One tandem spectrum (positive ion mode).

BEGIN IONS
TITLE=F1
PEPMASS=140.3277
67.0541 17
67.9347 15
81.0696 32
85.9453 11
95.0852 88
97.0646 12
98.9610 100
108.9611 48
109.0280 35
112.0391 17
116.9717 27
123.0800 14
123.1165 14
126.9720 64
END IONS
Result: Not annotated. tR 6.4 min.

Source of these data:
Listed for the study as a whole: Aspergillaceae sp., Meruliaceae sp.
Mass spectrometer: Q Exactive Plus
Extract: 50/50 methanol/water
Material: unwetted wood shavings
Title: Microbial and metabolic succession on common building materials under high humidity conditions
Keywords: metabolomics, built environment, wood
